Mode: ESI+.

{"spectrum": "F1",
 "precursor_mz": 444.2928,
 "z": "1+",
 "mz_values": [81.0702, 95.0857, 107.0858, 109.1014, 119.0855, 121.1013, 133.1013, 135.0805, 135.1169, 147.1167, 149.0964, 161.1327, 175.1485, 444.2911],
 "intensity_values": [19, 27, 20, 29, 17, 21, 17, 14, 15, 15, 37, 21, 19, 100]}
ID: Formula candidates: C27H42NO2S+ 0.17. Small ions: 161.1327 C12H17+, 149.0964 C10H13O+, 147.1167 C11H15+, 135.1169 C10H15+, 133.1013 C10H13+, 119.0855 C9H11+, 109.1014 C8H13+, 107.0858 C8H11+, 95.0857 C7H11+, 81.0702 C6H9+. Retention time: 277 s.

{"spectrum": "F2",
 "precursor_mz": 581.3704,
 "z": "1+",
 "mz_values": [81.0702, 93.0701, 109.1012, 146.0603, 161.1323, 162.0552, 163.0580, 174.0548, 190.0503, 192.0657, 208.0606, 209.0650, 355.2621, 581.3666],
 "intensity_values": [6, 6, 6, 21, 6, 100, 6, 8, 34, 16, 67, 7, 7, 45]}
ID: Small ions: 161.1323 C12H17+, 109.1012 C8H13+, 93.0701 C7H9+, 81.0702 C6H9+. Retention time: 278 s.

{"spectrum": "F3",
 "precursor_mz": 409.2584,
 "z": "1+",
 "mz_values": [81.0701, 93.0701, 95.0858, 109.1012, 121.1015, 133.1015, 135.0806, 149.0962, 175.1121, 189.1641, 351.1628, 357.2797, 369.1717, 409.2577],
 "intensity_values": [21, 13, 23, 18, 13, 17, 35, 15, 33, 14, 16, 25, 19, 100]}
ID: Small ions: 133.1015 C10H13+, 109.1012 C8H13+, 95.0858 C7H11+, 93.0701 C7H9+, 81.0701 C6H9+. Retention time: 279 s.

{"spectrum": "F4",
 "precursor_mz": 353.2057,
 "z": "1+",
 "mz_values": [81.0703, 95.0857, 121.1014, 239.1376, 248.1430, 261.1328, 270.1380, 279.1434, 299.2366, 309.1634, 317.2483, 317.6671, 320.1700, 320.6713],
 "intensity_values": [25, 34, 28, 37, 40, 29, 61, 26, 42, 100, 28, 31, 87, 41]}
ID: Small ions: 95.0857 C7H11+, 81.0703 C6H9+. Retention time: 281 s.

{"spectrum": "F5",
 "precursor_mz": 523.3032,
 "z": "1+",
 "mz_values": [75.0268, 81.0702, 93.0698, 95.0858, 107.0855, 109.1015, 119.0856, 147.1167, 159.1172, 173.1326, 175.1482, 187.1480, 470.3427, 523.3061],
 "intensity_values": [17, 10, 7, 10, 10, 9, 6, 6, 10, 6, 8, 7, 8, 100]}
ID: C30H44NaO6+; most likely C30H44O6 as [M+Na]+. No structure assigned. Another ion of the same compound would help confirm this. Retention time: 282 s.
Peak assignments: 81.0702 C6H9+; 93.0698 C7H9+; 95.0858 C7H11+; 107.0855 C8H11+; 109.1015 C8H13+; 119.0856 C9H11+; 147.1167 C11H15+; 159.1172 C12H15+; 173.1326 C13H17+; 175.1482 C13H19+; 187.1480 C14H19+; 523.3061 C30H44NaO6+ (precursor)

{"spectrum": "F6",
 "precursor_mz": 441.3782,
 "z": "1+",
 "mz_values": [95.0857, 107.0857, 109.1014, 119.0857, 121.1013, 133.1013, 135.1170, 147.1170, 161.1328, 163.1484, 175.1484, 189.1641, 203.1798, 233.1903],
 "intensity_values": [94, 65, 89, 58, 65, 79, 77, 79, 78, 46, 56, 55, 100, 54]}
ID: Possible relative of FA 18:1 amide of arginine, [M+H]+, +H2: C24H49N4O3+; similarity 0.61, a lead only. Formula candidates: C24H49N4O3+ 0.61. The first would be C24H48N4O3 as [M+H]+. If C24H49N4O3+: fragments: 233.1903 C16H25O+, 203.1798 C15H23+, 189.1641 C14H21+, 175.1484 C13H19+, 163.1484 C12H19+, 161.1328 C12H17+, 147.1170 C11H15+, 135.1170 C10H15+, 133.1013 C10H13+, 119.0857 C9H11+, 109.1014 C8H13+, 107.0857 C8H11+, 95.0857 C7H11+. Retention time: 282 s.

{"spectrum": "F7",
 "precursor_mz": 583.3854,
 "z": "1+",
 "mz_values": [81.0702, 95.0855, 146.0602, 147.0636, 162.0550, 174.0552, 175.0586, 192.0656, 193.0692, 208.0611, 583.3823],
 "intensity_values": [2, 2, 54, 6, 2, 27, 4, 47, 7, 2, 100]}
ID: Tentative composition C30H56NaO9+. Another ion of the same compound would help confirm this. Some main peaks are unassigned, so the spectrum may be mixed. Retention time: 285 s.

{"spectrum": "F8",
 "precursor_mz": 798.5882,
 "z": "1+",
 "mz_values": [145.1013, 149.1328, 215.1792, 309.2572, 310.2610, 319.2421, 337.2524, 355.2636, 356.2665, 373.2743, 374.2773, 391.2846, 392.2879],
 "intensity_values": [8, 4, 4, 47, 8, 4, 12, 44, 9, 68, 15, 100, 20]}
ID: [2M+NH4]+ of C24H38O4; probably 12-Ketolithocholic acid, CC(CCC(=O)O)C1CCC2C3CCC4CC(O)CCC4(C)C3CC(=O)C12C or a near isomer. Likely class: Steroids and steroid derivatives. Another ion of the same compound would help confirm this. Retention time: 285 s.
Peak assignments: 145.1013 C11H13+; 149.1328 C11H17+; 309.2572 C23H33+; 319.2421 C24H31+; 337.2524 C24H33O+; 355.2636 C24H35O2+; 373.2743 C24H37O3+; 391.2846 C24H39O4+

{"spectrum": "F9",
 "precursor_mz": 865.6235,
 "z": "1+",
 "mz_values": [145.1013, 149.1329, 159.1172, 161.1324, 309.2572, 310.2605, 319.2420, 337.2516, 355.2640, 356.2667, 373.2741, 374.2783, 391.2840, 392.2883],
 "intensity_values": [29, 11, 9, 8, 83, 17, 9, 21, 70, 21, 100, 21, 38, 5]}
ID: Small ions: 161.1324 C12H17+, 159.1172 C12H15+, 149.1329 C11H17+, 145.1013 C11H13+. Retention time: 286 s.

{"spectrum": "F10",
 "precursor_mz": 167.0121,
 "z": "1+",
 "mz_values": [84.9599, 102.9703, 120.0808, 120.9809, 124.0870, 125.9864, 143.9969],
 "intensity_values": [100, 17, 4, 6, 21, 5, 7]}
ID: Likely calcium adduct ion: CaC5H7N2O2+. Retention time: 286 s.

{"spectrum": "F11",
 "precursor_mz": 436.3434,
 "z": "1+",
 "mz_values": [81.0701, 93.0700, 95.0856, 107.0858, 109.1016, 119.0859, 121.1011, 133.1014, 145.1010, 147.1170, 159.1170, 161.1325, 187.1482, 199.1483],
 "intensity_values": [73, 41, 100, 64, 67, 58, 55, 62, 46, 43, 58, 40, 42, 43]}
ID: Ion formula C26H46NO4+; adduct and structure open. This scan alone may not settle the call. Retention time: 287 s.
Peak assignments: 81.0701 C6H9+; 93.0700 C7H9+; 95.0856 C7H11+; 107.0858 C8H11+; 109.1016 C8H13+; 119.0859 C9H11+; 133.1014 C10H13+; 145.1010 C11H13+; 147.1170 C11H15+; 159.1170 C12H15+; 161.1325 C12H17+; 187.1482 C14H19+; 199.1483 C15H19+

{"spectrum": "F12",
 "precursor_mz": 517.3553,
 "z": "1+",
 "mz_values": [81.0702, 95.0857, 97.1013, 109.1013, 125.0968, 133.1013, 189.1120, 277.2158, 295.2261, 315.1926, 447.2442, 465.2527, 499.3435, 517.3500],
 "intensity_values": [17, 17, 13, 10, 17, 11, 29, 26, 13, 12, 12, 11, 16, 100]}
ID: Tentative composition C31H49O6+. Another ion of the same compound would help confirm this. Retention time: 287 s.
Peak assignments: 81.0702 C6H9+; 95.0857 C7H11+; 97.1013 C7H13+; 109.1013 C8H13+; 125.0968 C8H13O+; 133.1013 C10H13+; 189.1120 C9H17O4+; 277.2158 C18H29O2+; 295.2261 C18H31O3+; 499.3435 C31H47O5+ (loss of H2O); 517.3500 C31H49O6+ (precursor)

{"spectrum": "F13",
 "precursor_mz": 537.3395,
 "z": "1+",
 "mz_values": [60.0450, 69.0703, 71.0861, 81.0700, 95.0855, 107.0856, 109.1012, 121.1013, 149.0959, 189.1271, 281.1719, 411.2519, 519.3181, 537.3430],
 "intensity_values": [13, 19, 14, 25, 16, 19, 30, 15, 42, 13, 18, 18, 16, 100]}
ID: Formula candidates: C25H49N2O10+ 0.09. Small ions: 109.1012 C8H13+, 107.0856 C8H11+, 95.0855 C7H11+, 81.0700 C6H9+, 71.0861 C5H11+, 69.0703 C5H9+, 60.0450 C2H6NO+. Retention time: 288 s.

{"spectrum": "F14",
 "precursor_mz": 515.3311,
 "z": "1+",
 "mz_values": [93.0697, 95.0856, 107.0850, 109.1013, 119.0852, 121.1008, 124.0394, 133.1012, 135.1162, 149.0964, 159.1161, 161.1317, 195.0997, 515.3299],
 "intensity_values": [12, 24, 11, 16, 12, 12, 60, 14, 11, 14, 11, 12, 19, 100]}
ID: Small ions: 159.1161 C12H15+, 149.0964 C10H13O+, 135.1162 C10H15+, 133.1012 C10H13+, 119.0852 C9H11+, 109.1013 C8H13+, 107.0850 C8H11+, 95.0856 C7H11+, 93.0697 C7H9+. Retention time: 290 s.

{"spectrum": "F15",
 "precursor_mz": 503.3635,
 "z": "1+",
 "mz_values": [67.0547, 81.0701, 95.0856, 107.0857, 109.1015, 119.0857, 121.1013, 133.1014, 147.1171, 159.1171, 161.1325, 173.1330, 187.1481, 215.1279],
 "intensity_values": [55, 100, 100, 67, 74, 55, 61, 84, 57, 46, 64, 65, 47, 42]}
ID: Formula candidates: C33H47N2O2+ 0.39. Small ions: 173.1330 C13H17+, 161.1325 C12H17+, 159.1171 C12H15+, 147.1171 C11H15+, 133.1014 C10H13+, 119.0857 C9H11+, 109.1015 C8H13+, 107.0857 C8H11+, 95.0856 C7H11+, 81.0701 C6H9+, 67.0547 C5H7+. Retention time: 290 s.

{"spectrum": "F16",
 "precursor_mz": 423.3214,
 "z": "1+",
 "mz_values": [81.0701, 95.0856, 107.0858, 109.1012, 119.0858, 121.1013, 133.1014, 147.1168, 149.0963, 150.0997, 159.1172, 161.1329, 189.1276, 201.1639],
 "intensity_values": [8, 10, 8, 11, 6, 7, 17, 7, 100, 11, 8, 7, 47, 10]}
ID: C24H43N2O4+; most likely C24H42N2O4 as [M+H]+. No structure assigned. This scan alone may not settle the call. Retention time: 291 s.
Peak assignments: 81.0701 C6H9+; 95.0856 C7H11+; 107.0858 C8H11+; 109.1012 C8H13+; 119.0858 C9H11+; 133.1014 C10H13+; 147.1168 C11H15+; 149.0963 C10H13O+; 159.1172 C12H15+; 161.1329 C12H17+; 189.1276 C13H17O+; 201.1639 C15H21+

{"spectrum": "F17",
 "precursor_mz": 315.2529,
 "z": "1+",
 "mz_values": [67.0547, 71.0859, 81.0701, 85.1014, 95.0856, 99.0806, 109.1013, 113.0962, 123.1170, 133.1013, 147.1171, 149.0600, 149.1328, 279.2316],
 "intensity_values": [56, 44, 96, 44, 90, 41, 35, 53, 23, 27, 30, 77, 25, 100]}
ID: A weak lead: FA 18:1;O2, C18H34O4, [M+H]+. Retention time: 291 s.
Peak assignments: 67.0547 C5H7+; 71.0859 C5H11+; 81.0701 C6H9+; 85.1014 C6H13+; 95.0856 C7H11+; 99.0806 C6H11O+; 109.1013 C8H13+; 113.0962 C7H13O+; 123.1170 C9H15+; 133.1013 C10H13+; 147.1171 C11H15+; 149.1328 C11H17+; 279.2316 C18H31O2+ (loss of 2 H2O)

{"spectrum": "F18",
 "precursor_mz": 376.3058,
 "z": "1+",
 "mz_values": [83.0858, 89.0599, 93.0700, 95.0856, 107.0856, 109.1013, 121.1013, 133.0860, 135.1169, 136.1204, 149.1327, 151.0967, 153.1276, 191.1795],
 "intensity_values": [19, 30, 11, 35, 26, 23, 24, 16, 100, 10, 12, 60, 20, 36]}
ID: C20H42NO5+; most likely C20H38O5 as [M+NH4]+. No structure assigned. Retention time: 291 s.
Peak assignments: 83.0858 C6H11+; 93.0700 C7H9+; 95.0856 C7H11+; 107.0856 C8H11+; 109.1013 C8H13+; 135.1169 C10H15+; 149.1327 C11H17+; 151.0967 C6H15O4+; 153.1276 C10H17O+; 191.1795 C14H23+

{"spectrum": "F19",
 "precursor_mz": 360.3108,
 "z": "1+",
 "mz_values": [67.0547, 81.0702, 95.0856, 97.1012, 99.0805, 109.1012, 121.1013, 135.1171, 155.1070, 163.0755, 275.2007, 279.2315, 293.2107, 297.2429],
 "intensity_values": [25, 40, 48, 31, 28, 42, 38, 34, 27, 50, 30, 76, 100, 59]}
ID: C20H42NO4+; most likely C20H38O4 as [M+NH4]+. No structure assigned. Retention time: 291 s.
Peak assignments: 67.0547 C5H7+; 81.0702 C6H9+; 95.0856 C7H11+; 97.1012 C7H13+; 99.0805 C6H11O+; 109.1012 C8H13+; 135.1171 C10H15+; 155.1070 C9H15O2+; 279.2315 C18H31O2+ (loss of C2H11NO2); 297.2429 C18H33O3+ (loss of C2H9NO)

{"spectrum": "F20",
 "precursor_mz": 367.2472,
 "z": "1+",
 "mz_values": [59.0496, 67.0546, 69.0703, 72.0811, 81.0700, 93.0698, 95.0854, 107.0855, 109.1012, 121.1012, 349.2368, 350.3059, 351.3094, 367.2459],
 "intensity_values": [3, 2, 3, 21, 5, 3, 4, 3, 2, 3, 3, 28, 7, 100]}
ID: Ion formula C19H36NaO5+; adduct and structure open. Retention time: 291 s.

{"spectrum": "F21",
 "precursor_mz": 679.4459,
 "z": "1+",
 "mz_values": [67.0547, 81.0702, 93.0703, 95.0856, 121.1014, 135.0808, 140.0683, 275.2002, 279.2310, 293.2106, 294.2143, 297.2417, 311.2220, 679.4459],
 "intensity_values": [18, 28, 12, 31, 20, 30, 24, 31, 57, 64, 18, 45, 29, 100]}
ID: Small ions: 135.0808 C9H11O+, 95.0856 C7H11+, 93.0703 C7H9+, 81.0702 C6H9+, 67.0547 C5H7+. Retention time: 292 s.

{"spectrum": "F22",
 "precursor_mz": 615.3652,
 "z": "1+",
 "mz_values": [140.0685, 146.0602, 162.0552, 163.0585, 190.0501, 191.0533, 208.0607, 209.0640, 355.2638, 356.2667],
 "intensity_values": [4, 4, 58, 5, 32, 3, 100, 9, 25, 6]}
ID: Tentative composition C34H51N2O8+. Retention time: 292 s.
Peak assignments: 162.0552 C9H8NO2+; 190.0501 C10H8NO3+; 208.0607 C10H10NO4+; 355.2638 C24H35O2+

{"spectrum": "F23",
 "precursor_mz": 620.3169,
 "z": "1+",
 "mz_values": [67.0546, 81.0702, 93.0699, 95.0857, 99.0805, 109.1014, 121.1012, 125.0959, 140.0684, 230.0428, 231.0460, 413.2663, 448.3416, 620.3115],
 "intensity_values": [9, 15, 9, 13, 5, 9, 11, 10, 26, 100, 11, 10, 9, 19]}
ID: Small ions: 109.1014 C8H13+, 95.0857 C7H11+, 93.0699 C7H9+, 81.0702 C6H9+, 67.0546 C5H7+. Retention time: 293 s.

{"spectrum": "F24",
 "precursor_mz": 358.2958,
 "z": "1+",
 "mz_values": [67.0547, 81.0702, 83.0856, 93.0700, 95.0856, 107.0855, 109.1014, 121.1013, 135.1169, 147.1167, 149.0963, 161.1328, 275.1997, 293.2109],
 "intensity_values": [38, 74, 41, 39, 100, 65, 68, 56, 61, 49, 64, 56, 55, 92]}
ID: Tentative composition C20H40NO4+. Retention time: 293 s.
Peak assignments: 67.0547 C5H7+; 81.0702 C6H9+; 83.0856 C6H11+; 93.0700 C7H9+; 95.0856 C7H11+; 107.0855 C8H11+; 109.1014 C8H13+; 135.1169 C10H15+; 147.1167 C11H15+; 149.0963 C10H13O+; 161.1328 C12H17+

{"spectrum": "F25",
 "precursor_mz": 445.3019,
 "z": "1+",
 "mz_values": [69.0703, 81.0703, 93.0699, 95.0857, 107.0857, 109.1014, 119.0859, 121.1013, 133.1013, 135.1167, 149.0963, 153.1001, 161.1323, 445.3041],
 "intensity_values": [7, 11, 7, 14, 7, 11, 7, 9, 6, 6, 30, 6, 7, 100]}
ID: Formula candidates: C21H41N4O6+ 0.16. Small ions: 161.1323 C12H17+, 149.0963 C10H13O+, 135.1167 C10H15+, 133.1013 C10H13+, 119.0859 C9H11+, 109.1014 C8H13+, 107.0857 C8H11+, 95.0857 C7H11+, 93.0699 C7H9+, 81.0703 C6H9+, 69.0703 C5H9+. Retention time: 294 s.

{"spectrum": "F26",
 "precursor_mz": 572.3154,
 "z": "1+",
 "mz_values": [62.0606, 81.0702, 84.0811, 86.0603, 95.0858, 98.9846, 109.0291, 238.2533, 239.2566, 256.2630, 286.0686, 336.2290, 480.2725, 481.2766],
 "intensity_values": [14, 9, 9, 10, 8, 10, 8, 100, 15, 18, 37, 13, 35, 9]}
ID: Small ions: 109.0291 C6H5O2+, 95.0858 C7H11+, 86.0603 C4H8NO+, 84.0811 C5H10N+, 81.0702 C6H9+, 62.0606 C2H8NO+. Retention time: 295 s.

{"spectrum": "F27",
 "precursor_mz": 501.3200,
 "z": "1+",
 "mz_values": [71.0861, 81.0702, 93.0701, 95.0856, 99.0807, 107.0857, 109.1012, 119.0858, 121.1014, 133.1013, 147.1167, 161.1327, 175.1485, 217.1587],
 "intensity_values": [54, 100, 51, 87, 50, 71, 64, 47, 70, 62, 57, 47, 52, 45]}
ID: Ion formula C30H45O6+; adduct and structure open. This scan alone may not settle the call. Retention time: 295 s.
Peak assignments: 71.0861 C5H11+; 81.0702 C6H9+; 93.0701 C7H9+; 95.0856 C7H11+; 99.0807 C6H11O+; 107.0857 C8H11+; 109.1012 C8H13+; 119.0858 C9H11+; 133.1013 C10H13+; 147.1167 C11H15+; 161.1327 C12H17+; 175.1485 C13H19+; 217.1587 C15H21O+

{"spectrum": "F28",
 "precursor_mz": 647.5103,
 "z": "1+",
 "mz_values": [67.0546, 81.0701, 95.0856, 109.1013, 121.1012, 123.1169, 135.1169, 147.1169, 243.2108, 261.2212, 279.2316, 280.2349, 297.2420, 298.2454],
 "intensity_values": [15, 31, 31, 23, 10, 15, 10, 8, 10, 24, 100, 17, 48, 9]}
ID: Tentative composition C36H71O9+. Another ion of the same compound would help confirm this. Retention time: 296 s.
Peak assignments: 67.0546 C5H7+; 81.0701 C6H9+; 95.0856 C7H11+; 109.1013 C8H13+; 123.1169 C9H15+; 135.1169 C10H15+; 147.1169 C11H15+; 243.2108 C18H27+; 261.2212 C18H29O+; 279.2316 C18H31O2+; 297.2420 C18H33O3+

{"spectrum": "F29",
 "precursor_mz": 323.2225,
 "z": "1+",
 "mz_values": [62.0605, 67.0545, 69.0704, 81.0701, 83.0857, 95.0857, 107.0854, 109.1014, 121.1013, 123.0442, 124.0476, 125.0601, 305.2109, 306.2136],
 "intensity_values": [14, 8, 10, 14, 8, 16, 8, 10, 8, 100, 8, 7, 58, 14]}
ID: C19H31O4+; most likely C19H30O4 as [M+H]+. No structure assigned. Retention time: 296 s.
Peak assignments: 67.0545 C5H7+; 69.0704 C5H9+; 81.0701 C6H9+; 83.0857 C6H11+; 95.0857 C7H11+; 107.0854 C8H11+; 109.1014 C8H13+; 123.0442 C7H7O2+; 125.0601 C7H9O2+; 305.2109 C19H29O3+ (loss of H2O)

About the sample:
Organism: Mus musculus
MS platform: Q Exactive
Preparation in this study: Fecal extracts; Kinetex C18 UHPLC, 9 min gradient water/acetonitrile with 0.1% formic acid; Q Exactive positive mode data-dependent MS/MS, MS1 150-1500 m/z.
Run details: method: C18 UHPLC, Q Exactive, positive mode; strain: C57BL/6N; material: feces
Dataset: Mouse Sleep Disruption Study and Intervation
Tags: Sleep Disruption
